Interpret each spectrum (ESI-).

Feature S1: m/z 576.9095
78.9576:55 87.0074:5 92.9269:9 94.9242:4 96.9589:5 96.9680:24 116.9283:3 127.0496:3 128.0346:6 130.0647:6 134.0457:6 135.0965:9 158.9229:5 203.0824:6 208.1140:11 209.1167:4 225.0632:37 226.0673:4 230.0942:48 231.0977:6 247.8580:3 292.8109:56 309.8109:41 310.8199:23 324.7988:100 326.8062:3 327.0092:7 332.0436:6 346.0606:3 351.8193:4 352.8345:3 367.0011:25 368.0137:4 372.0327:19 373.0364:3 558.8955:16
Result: Likely inorganic or metal-containing ion. Estimated probability 0.80.

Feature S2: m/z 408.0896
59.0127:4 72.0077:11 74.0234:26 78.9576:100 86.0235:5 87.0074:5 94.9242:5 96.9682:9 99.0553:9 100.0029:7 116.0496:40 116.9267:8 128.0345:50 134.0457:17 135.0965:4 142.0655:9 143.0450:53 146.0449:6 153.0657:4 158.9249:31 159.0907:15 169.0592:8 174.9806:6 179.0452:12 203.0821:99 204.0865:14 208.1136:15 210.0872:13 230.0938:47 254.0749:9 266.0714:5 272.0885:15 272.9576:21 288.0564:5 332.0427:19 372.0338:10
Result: Small ions: 146.0449 C5H8NO4-, 143.0450 C5H7N2O3-, 142.0655 C10H8N-, 128.0345 C5H6NO3-, 116.0496 C8H6N-, 100.0029 C3H2NO3-, 99.0553 C4H7N2O-, 87.0074 C3H3O3-, 86.0235 C3H4NO2-.

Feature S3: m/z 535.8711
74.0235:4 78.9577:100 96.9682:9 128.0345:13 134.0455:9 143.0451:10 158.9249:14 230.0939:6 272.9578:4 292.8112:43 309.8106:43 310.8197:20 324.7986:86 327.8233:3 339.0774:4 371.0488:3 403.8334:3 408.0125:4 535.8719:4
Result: Likely inorganic or metal-containing ion. Estimated probability 0.80.

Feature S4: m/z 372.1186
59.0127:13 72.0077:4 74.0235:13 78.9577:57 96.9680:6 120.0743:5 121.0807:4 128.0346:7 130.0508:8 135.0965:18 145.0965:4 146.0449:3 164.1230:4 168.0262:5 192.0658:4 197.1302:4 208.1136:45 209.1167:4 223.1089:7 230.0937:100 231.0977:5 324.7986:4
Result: Small ions: 128.0346 C5H6NO3-, 74.0235 C2H4NO2-, 59.0127 C2H3O2-.

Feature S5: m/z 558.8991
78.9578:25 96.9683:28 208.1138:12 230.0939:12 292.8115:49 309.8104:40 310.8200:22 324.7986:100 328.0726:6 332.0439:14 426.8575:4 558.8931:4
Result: Likely inorganic or metal-containing ion. Estimated probability 0.80.

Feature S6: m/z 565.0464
78.9576:100[O3P-] 92.9269:3 96.9680:50[H2O4P-] 111.0186:8[C4H3N2O2-] 138.9795:3 158.9249:16 176.9350:3 203.0819:8 210.9990:11 225.0638:5[C6H14N2O5P-] 241.0111:12[C6H10O8P-] 272.9579:11 280.0197:4[C8H11NO8P-] 298.8249:4 320.9807:5 323.0270:45 384.9861:6
Result: Likely Uridine diphosphate glucose, O=c1nc(O)ccn1C1OC(COP(=O)(O)OP(=O)(O)OC2OC(CO)C(O)C(O)C2O)C(O)C1O or a close isomer (C15H24N2O17P2, [M-H]-). Estimated probability 0.87.
Structure candidates for C15H24N2O17P2 [M-H]-, most likely first: 0.87 Uridine diphosphate glucose, O=c1nc(O)ccn1C1OC(COP(=O)(O)OP(=O)(O)OC2OC(CO)C(O)C(O)C2O)C(O)C1O | 0.13 something else

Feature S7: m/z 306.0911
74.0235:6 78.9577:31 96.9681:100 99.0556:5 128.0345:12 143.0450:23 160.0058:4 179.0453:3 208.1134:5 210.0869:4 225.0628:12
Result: Small ions: 143.0450 C5H7N2O3-, 128.0345 C5H6NO3-, 74.0235 C2H4NO2-.

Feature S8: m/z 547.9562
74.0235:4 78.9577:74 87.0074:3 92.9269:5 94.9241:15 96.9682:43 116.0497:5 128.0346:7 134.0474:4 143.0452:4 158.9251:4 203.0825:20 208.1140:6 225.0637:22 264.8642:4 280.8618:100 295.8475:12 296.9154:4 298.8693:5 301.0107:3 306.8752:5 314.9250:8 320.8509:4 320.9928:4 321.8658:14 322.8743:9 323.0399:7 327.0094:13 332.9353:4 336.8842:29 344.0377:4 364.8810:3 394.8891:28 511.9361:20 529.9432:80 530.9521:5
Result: Likely inorganic or metal-containing ion. Estimated probability 0.80.

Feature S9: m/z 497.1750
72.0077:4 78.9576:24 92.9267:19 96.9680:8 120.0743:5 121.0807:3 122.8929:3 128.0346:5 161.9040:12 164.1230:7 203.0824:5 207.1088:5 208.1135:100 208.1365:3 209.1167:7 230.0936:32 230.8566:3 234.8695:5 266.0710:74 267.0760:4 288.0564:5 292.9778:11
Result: Likely metal adduct ion. Estimated probability 0.55.

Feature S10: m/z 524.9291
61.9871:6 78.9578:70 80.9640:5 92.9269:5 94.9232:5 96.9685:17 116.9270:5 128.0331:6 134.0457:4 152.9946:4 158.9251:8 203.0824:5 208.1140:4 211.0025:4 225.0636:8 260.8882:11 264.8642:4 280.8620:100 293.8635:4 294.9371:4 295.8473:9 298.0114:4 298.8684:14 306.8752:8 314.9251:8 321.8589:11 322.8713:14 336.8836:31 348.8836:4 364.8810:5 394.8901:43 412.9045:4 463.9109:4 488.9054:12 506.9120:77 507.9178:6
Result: Likely inorganic or metal-containing ion. Estimated probability 0.80.

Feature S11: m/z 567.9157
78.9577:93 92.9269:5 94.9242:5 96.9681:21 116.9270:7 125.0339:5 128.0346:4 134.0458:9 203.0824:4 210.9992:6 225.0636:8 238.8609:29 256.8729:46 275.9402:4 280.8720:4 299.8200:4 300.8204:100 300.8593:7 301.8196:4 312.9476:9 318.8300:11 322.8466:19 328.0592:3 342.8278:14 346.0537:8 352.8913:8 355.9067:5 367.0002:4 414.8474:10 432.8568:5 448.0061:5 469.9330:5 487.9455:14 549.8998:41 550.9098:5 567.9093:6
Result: Likely inorganic or metal-containing ion. Estimated probability 0.80.

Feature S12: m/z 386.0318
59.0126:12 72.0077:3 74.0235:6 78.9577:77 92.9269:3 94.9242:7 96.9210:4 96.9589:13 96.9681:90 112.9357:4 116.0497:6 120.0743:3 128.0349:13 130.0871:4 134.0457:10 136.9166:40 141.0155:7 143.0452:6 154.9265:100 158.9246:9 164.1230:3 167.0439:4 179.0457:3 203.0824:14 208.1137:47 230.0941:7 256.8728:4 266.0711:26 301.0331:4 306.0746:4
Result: Small ions: 143.0452 C5H7N2O3-, 128.0349 C5H6NO3-, 116.0497 C8H6N-, 74.0235 C2H4NO2-.

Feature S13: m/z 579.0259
78.9577:100[O3P-] 92.9269:4 96.9682:30[H2O4P-] 111.0188:37[C4H3N2O2-] 116.9272:10 128.0346:3 158.9250:64 176.9350:3 192.9893:4 208.1140:5 210.9992:3 230.0941:4[C10H17NO3P-] 254.9918:13 272.9586:12 305.0201:7[C14H10O6P-] 323.0275:13 384.9817:11 402.9905:25[C9H13N2O12P2-]
Result: Likely Uridine 5'-diphosphoglucuronic acid, O=C(O)C1OC(OP(=O)(O)OP(=O)(O)OCC2OC(n3ccc(=O)[nH]c3=O)C(O)C2O)C(O)C(O)C1O or a close isomer (C15H22N2O18P2, [M-H]-). Likely class: Pyrimidine nucleotides. Estimated probability 0.87.
Structure candidates for C15H22N2O18P2 [M-H]-, most likely first: 0.87 Uridine 5'-diphosphoglucuronic acid, O=C(O)C1OC(OP(=O)(O)OP(=O)(O)OCC2OC(n3ccc(=O)[nH]c3=O)C(O)C2O)C(O)C(O)C1O | 0.13 something else

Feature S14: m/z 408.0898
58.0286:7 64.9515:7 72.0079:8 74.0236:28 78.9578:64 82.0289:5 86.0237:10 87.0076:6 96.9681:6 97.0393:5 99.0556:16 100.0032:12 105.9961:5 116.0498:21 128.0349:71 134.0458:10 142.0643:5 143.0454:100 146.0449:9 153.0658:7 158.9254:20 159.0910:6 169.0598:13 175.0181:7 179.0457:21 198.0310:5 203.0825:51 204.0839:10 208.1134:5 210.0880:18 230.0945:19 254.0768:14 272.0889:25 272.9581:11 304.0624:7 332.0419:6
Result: Small ions: 169.0598 C7H9N2O3-, 159.0910 C10H11N2-, 153.0658 C7H9N2O2-, 146.0449 C5H8NO4-, 143.0454 C5H7N2O3-, 128.0349 C5H6NO3-, 116.0498 C8H6N-, 100.0032 C3H2NO3-, 99.0556 C4H7N2O-, 87.0076 C3H3O3-, 86.0237 C3H4NO2-, 74.0236 C2H4NO2-, 72.0079 C2H2NO2-. Often a marker: 74.0236 (glycinate); isomers are possible.

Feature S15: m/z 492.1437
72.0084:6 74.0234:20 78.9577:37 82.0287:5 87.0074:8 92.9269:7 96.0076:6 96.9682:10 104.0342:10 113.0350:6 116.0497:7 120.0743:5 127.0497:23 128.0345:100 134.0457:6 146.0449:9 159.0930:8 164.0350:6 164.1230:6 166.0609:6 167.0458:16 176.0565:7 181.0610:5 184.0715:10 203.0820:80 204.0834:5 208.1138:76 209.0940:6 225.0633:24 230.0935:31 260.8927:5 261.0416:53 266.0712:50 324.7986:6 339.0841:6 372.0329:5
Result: Small ions: 146.0449 C5H8NO4-, 128.0345 C5H6NO3-, 127.0497 C5H7N2O2-, 116.0497 C8H6N-, 113.0350 C4H5N2O2-, 104.0342 C3H6NO3-, 96.0076 C4H2NO2-, 87.0074 C3H3O3-, 72.0084 C2H2NO2-.

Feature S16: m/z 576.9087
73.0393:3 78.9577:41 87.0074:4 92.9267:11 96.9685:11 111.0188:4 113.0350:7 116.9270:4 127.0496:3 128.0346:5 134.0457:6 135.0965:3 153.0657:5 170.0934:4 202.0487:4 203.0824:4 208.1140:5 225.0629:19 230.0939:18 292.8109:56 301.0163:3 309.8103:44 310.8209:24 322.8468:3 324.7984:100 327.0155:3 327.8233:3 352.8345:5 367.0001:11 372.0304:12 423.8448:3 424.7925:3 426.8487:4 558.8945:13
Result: Likely inorganic or metal-containing ion. Estimated probability 0.80.

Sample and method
Study organism: Rattus norvegicus
Instrument: Thermo Q Exactive HF-X Orbitrap
Method: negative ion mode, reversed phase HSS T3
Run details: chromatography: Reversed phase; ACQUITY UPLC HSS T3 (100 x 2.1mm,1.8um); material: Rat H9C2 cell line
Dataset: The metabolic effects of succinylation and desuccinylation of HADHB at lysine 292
